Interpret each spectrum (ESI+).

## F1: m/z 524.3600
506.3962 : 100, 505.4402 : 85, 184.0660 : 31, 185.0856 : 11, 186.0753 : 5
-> Tentative composition C26H53NO7P+. The selected precursor is its M+2 isotope peak. tR 7.8 min.

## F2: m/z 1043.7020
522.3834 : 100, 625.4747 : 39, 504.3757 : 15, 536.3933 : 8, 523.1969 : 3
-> Composition C52H105N2O14P2+; not identified further. A better scan would help confirm this. Some main peaks are unassigned, so the spectrum may be mixed. tR 7.8 min.

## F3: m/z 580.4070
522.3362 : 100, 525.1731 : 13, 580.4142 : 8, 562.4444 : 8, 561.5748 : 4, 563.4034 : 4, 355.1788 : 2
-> Tentative composition C28H59N3O7P+. A better scan would help confirm this. Some main peaks are unassigned, so the spectrum may be mixed. tR 7.9 min.

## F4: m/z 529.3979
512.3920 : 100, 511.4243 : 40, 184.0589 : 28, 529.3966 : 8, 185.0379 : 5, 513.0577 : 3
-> Tentative composition C32H53N2O4+. A better scan would help confirm this. Some main peaks are unassigned, so the spectrum may be mixed. tR 7.9 min.

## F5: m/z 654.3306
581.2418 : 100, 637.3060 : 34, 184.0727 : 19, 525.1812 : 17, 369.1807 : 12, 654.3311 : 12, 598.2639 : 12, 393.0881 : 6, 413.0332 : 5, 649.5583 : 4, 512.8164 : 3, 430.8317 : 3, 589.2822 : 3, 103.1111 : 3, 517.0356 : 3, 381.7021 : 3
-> Tentative composition C33H54NO8P2+. tR 7.9 min.
Candidates for C33H50O8P2 [M+NH4]+, with the chance of each: CC(C)(C)c1ccc(OP2(=O)OCC3(CO2)COP(=O)(Oc2ccc(C(C)(C)C)cc2C(C)(C)C)OC3)c(C(C)(C)C)c1: 0.33; none of these: 0.67
Fragment ions: 654.3311: C33H54NO8P2+ (precursor); 637.3060: C33H51O8P2+ loss of NH3; 581.2418: C29H43O8P2+ loss of C4H11N; 525.1812: C25H35O8P2+; 369.1807: C19H30O5P+; 184.0727: C5H15NO4P+

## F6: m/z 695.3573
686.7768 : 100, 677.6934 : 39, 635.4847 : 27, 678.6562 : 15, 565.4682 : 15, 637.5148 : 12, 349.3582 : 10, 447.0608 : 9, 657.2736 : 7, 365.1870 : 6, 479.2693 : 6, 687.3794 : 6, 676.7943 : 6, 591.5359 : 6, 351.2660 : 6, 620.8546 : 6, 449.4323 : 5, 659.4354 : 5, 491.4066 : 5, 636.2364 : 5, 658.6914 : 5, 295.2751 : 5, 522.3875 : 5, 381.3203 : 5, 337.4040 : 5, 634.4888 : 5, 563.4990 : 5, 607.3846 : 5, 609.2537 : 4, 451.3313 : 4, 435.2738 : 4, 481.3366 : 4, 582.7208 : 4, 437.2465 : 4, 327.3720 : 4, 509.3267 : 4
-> Tentative composition C35H57N2O8P2+. This ion alone may not settle the call. Some main peaks are unassigned, so the spectrum may be mixed. tR 7.9 min.

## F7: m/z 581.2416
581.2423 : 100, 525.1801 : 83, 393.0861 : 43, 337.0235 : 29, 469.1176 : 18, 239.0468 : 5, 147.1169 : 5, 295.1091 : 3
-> Precursor loses C4H8 to 525.1801. Small ions: 147.1169 C11H15+. tR 8.0 min.

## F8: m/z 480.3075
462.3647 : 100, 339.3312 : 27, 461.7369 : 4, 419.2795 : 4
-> Composition C23H47NO7P+; not identified further. A better scan would help confirm this. Some main peaks are unassigned, so the spectrum may be mixed. tR 8.1 min.

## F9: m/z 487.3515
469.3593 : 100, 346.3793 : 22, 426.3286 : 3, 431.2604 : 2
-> Tentative composition C29H47N2O4+. A better scan would help confirm this. Some main peaks are unassigned, so the spectrum may be mixed. tR 8.1 min.

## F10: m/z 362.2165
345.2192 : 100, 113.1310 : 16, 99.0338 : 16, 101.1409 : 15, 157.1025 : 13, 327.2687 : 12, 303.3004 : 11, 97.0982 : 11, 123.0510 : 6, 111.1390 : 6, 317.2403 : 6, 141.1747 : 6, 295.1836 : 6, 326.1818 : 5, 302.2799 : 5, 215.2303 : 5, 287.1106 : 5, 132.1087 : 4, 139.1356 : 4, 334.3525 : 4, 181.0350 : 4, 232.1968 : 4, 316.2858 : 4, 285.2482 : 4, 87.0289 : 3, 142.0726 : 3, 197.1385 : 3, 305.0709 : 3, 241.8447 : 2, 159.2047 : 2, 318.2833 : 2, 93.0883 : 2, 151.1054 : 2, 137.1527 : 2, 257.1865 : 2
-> Composition C17H32NO7+; not identified further. A better scan would help confirm this. tR 8.2 min.

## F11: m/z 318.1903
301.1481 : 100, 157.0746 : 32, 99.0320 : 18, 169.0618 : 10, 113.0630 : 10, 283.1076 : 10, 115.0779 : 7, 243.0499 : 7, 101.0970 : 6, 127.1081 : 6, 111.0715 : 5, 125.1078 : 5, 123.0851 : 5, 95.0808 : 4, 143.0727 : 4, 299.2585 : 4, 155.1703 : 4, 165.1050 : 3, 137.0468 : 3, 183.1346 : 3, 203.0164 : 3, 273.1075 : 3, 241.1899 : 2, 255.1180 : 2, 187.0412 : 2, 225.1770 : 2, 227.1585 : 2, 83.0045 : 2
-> Composition C15H28NO6+; not identified further. A better scan would help confirm this. Some main peaks are unassigned, so the spectrum may be mixed. tR 8.2 min.

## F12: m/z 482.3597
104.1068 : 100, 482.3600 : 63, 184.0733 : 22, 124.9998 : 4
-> Probably LPC O-16:0, C24H52NO6P, as [M+H]+. tR 8.3 min.
Fragment ions: 482.3600: C24H53NO6P+ (precursor); 184.0733: C5H15NO4P+; 124.9998: C2H6O4P+; 104.1068: C5H14NO+

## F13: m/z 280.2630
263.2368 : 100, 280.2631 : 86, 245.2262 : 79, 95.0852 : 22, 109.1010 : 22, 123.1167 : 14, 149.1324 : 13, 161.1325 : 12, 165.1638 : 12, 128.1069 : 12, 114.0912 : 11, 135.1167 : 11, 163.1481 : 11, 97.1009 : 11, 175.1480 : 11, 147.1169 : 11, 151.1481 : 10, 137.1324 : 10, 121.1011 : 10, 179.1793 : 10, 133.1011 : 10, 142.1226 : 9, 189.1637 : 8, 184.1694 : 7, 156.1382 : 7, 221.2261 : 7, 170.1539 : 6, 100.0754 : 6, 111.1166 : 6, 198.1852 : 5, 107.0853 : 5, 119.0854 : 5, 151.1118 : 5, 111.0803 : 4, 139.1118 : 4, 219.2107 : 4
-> Probably FA 18:2 amide, C18H33NO, as [M+H]+. tR 8.4 min.
Fragment ions: 280.2631: C18H34NO+ (precursor); 263.2368: C18H31O+ loss of NH3; 245.2262: C18H29+ loss of H2O + NH3; 221.2261: C16H29+ loss of C2H5NO; 219.2107: C16H27+ loss of C2H7NO; 198.1852: C12H24NO+ loss of C6H10; 184.1694: C11H22NO+ loss of C7H12; 179.1793: C13H23+; 170.1539: C10H20NO+; 165.1638: C12H21+; 163.1481: C12H19+; 156.1382: C9H18NO+; 151.1481: C11H19+; 151.1118: C10H15O+; 149.1324: C11H17+; 147.1169: C11H15+; 142.1226: C8H16NO+; 139.1118: C9H15O+; 137.1324: C10H17+; 135.1167: C10H15+; 133.1011: C10H13+; 128.1069: C7H14NO+; 123.1167: C9H15+; 121.1011: C9H13+; 119.0854: C9H11+; 114.0912: C6H12NO+; 111.1166: C8H15+; 111.0803: C7H11O+; 109.1010: C8H13+; 107.0853: C8H11+; 100.0754: C5H10NO+; 97.1009: C7H13+; 95.0852: C7H11+

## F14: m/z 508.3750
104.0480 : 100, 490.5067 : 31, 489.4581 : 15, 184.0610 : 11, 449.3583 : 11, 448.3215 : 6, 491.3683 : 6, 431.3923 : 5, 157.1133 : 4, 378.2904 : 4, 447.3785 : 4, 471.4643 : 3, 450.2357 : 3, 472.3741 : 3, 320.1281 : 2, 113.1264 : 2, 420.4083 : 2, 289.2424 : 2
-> Tentative composition C26H55NO6P+. tR 8.5 min.

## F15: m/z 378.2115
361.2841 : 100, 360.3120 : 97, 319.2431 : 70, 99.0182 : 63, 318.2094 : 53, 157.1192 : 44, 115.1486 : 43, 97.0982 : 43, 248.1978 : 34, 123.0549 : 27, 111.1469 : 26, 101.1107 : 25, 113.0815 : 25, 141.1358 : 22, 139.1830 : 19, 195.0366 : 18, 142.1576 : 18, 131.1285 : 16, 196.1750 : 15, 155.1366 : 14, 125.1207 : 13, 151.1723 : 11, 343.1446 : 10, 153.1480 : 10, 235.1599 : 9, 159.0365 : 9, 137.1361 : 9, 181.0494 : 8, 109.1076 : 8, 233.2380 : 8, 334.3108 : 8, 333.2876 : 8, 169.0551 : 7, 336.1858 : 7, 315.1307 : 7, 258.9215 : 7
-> Small ions: 131.1285 C5H15N4+, 115.1486 C8H19+, 113.0815 C4H9N4+, 99.0182 C3H3N2O2+. tR 8.5 min.

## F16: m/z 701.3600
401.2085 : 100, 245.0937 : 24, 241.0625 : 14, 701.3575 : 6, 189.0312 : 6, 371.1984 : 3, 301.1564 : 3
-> Tentative composition C35H59O10P2+. tR 8.6 min.
Fragment ions: 701.3575: C35H59O10P2+ (precursor); 401.2085: C20H34O6P+; 245.0937: C11H18O4P+; 241.0625: C11H14O4P+; 189.0312: C7H10O4P+

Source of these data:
Instrument: LTQ Velos ETD
Run type: pooled QC
Method: LC-MS/MS lipidomics, positive mode
Dataset: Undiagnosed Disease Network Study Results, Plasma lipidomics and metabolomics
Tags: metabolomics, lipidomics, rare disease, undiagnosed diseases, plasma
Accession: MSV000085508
